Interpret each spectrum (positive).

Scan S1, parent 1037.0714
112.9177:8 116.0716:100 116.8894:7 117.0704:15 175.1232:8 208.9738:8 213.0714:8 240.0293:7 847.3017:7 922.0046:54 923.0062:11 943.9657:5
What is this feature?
By mass alone: 117.0704 C9H9+, 116.0716 C5H10NO2+. RT 21 s.

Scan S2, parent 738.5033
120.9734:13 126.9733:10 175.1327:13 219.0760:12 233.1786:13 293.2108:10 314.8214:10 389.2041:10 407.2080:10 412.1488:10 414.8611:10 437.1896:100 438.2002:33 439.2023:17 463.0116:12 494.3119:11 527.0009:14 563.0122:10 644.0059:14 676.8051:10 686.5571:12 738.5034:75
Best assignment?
Tentative composition C41H73NO8P+. A better scan would help confirm this. RT 370 s.

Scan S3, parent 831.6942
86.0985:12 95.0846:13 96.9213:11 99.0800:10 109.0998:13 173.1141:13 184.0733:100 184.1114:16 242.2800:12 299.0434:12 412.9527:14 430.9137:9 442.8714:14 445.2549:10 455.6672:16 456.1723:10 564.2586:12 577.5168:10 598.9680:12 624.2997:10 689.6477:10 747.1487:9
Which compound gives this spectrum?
Tentative composition C47H96N2O7P+. RT 433 s.
Assigned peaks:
95.0846 C7H11+
99.0800 C6H11O+
109.0998 C8H13+
184.0733 C5H15NO4P+
184.1114 C13H14N+

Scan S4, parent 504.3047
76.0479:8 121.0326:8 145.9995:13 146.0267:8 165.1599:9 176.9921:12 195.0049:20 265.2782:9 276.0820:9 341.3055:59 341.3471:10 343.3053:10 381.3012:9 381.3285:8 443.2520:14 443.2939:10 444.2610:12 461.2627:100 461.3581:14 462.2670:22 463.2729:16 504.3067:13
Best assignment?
Likely the lipid LPE 18:0 (C23H48NO7P, [M+Na]+). RT 440 s.
Assigned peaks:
145.9995 C4H5NO3P+
176.9921 C3H7NaO5P+
341.3055 C21H41O3+
443.2520 C21H41NaO6P+
461.2627 C21H43NaO7P+
504.3067 precursor

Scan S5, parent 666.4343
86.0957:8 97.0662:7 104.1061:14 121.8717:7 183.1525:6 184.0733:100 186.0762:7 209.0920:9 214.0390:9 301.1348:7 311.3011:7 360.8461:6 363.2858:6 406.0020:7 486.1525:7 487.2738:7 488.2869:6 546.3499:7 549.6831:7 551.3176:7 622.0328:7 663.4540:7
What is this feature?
Tentative composition C33H65NO10P+. RT 444 s.
Assigned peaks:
86.0957 C5H12N+
97.0662 C6H9O+
104.1061 C5H14NO+
184.0733 C5H15NO4P+

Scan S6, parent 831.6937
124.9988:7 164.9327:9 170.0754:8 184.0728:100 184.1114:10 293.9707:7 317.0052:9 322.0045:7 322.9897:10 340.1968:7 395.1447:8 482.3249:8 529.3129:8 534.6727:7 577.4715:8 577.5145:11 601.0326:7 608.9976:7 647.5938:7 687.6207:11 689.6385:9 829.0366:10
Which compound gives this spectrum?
C47H96N2O7P+; most likely C47H95N2O7P as [M+H]+. No structure assigned. RT 448 s.
Assigned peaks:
184.0728 C5H15NO4P+
184.1114 C13H14N+
482.3249 C23H49NO7P+
577.4715 C31H66N2O5P+

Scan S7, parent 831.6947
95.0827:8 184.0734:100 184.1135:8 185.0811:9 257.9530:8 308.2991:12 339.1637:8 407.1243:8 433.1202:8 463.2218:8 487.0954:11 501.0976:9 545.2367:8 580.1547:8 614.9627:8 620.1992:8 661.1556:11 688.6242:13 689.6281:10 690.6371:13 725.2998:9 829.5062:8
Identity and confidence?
Tentative composition C47H96N2O7P+. RT 451 s.
Assigned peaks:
184.0734 C5H15NO4P+
184.1135 C13H14N+
185.0811 C9H13O4+
688.6242 C44H82NO4+

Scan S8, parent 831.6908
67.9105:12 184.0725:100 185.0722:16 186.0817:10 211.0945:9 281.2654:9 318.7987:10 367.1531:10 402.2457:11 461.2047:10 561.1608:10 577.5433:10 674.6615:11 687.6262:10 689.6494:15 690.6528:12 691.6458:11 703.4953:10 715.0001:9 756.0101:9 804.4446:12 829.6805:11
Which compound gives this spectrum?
Tentative composition C47H96N2O7P+. RT 460 s.
Assigned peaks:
184.0725 C5H15NO4P+
674.6615 C41H89NO3P+
690.6528 C41H89NO4P+
691.6458 C40H88N2O4P+

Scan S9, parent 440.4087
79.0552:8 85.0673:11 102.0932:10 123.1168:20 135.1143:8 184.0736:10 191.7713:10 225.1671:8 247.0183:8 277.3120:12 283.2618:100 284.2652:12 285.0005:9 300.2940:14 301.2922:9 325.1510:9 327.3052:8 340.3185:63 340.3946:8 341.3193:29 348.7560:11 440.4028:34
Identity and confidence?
Tentative composition C27H54NO3+. RT 463 s.
Assigned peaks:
79.0552 C6H7+
123.1168 C9H15+
283.2618 C18H35O2+
327.3052 C24H39+
340.3185 C21H42NO2+
340.3946 C23H50N+

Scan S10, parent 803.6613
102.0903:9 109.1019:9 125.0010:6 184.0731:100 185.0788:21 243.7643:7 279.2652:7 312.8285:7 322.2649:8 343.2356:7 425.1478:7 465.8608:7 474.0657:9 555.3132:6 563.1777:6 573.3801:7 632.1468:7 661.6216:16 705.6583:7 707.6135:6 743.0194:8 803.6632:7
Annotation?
A weak lead: SM 40:1;O3, C45H91N2O7P, [M+H]+. RT 480 s.
Assigned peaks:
102.0903 C5H12NO+
109.1019 C8H13+
125.0010 C2H6O4P+
184.0731 C5H15NO4P+
803.6632 precursor

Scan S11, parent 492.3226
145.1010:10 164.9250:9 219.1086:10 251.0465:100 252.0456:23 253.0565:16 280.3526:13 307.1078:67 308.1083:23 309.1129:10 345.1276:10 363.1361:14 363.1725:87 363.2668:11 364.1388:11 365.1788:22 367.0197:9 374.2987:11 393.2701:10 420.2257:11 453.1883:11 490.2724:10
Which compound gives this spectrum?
Tentative composition C30H42N3O3+. A better scan would help confirm this. RT 492 s.
Assigned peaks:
145.1010 C11H13+
307.1078 C18H15N2O3+
363.1725 C22H23N2O3+
420.2257 C25H30N3O3+

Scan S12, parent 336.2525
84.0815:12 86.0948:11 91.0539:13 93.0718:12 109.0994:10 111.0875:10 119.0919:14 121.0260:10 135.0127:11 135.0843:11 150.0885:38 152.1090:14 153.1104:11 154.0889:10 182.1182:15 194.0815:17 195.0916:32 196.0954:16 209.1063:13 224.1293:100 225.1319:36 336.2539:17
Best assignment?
Composition C20H34NO3+; not identified further. Much of the strong signal is not assigned to this ion. RT 503 s.

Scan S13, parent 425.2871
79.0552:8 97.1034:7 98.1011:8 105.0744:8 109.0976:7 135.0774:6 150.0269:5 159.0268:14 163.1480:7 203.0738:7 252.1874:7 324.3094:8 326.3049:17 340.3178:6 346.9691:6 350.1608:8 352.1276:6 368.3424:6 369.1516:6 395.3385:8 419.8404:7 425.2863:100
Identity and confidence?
Tentative composition C22H42NaO6+. Another ion of the same compound would help confirm this. RT 514 s.

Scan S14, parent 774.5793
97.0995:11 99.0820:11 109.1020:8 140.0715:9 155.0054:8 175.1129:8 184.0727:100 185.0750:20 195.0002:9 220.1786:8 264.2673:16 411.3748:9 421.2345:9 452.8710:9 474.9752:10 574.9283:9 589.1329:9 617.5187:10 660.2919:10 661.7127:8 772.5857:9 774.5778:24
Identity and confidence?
A weak lead: PC O-38:6, C46H82NO7P, [M+H-H2O]+. RT 521 s.
Assigned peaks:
109.1020 C8H13+
140.0715 C7H10NO2+
175.1129 C12H15O+
184.0727 C5H15NO4P+
264.2673 C18H34N+
774.5778 precursor

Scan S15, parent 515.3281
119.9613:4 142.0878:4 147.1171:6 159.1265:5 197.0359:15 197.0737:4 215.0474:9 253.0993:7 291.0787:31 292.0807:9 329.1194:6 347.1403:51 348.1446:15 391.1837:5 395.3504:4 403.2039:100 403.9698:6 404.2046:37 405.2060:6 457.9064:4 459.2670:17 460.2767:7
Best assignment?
C31H48O4P+; most likely C31H47O4P as [M+H]+. No structure assigned. RT 573 s.
Assigned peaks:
147.1171 C11H15+
197.0359 C9H10O3P+
291.0787 C15H16O4P+
347.1403 C19H24O4P+
403.2039 C23H32O4P+
459.2670 C27H40O4P+
Ranked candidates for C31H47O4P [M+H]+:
CC(=O)CP(=O)(Oc1ccc(C(C)(C)C)cc1C(C)(C)C)Oc1ccc(C(C)(C)C)cc1C(C)(C)C (in silico), p=0.06
CC(C)(C)c1cc2c(c(C(C)(C)C)c1)OP(=O)(O)Oc1c(cc(C(C)(C)C)cc1C(C)(C)C)CCC2, p=0.06
not listed, p=0.88

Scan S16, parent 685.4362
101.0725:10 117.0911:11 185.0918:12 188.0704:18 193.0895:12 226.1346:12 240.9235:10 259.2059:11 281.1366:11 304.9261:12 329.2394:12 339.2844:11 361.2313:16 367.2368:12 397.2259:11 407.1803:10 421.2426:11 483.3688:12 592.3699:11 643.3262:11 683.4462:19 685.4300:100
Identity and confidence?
Tentative composition C42H63NaO4P+. Another ion of the same compound would help confirm this. RT 580 s.

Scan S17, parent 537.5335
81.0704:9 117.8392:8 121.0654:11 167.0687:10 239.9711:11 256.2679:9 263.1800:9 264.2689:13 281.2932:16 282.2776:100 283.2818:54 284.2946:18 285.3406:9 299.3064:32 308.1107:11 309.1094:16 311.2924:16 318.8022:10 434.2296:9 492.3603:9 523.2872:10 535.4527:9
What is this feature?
Tentative composition C34H69N2O2+. RT 609 s.
Assigned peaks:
81.0704 C6H9+
121.0654 C8H9O+
264.2689 C18H34N+
281.2932 C18H37N2+
282.2776 C18H36NO+
284.2946 C18H38NO+
299.3064 C18H39N2O+
311.2924 C20H39O2+
Ranked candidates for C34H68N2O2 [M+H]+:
N-[2-(hexadecanoylamino)ethyl]hexadecanamide, CCCCCCCCCCCCCCCC(=O)NCCNC(=O)CCCCCCCCCCCCCCC, p=0.20
not listed, p=0.80

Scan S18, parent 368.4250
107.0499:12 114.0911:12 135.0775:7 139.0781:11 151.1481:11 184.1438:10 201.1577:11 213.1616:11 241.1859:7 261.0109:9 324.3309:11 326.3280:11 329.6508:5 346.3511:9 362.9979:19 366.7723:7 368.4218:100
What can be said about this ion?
Tentative composition C25H54N+. A better scan would help confirm this. RT 609 s.

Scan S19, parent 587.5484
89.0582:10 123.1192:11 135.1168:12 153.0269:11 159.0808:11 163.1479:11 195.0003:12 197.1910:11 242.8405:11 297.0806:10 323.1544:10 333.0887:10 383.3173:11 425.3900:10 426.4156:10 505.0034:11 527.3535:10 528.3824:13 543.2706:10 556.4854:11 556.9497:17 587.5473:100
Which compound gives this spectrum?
Composition C36H72N2NaO2+; not identified further. Another ion of the same compound would help confirm this. RT 616 s.

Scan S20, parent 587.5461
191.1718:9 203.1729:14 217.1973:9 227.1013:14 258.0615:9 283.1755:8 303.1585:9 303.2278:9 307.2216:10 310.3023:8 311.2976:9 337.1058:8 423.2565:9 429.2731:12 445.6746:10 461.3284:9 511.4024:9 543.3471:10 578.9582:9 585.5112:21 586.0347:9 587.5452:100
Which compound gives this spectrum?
Composition C36H72N2NaO2+; not identified further. Another ion of the same compound would help confirm this. RT 617 s.

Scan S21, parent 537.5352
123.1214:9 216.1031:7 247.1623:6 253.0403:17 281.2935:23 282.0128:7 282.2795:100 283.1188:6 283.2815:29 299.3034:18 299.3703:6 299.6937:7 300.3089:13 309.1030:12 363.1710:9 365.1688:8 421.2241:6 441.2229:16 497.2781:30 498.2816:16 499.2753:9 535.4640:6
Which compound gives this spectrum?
Tentative composition C34H69N2O2+. RT 620 s.
Assigned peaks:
281.2935 C18H37N2+
282.2795 C18H36NO+
299.3034 C18H39N2O+
Ranked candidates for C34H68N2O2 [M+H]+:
N-[2-(hexadecanoylamino)ethyl]hexadecanamide, CCCCCCCCCCCCCCCC(=O)NCCNC(=O)CCCCCCCCCCCCCCC, p=0.29
2-hexyl-N-[2-(2-hexyldecanoylamino)ethyl]decanamide, CCCCCCCCC(CCCCCC)C(=O)NCCNC(=O)C(CCCCCC)CCCCCCCC, p=0.05
not listed, p=0.66

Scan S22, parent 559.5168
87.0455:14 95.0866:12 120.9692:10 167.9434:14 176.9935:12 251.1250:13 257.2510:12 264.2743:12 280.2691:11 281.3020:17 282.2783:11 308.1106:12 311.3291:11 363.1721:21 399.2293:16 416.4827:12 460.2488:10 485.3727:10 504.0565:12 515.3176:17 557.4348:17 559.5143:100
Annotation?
Tentative composition C34H68N2NaO2+. Another ion of the same compound would help confirm this. RT 625 s.

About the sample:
Mass spectrometer: maXis
Run details: run type: blank
Study: CF Strains ASM Media
Tags: Cystic Fibrosis, isolates, pathogen
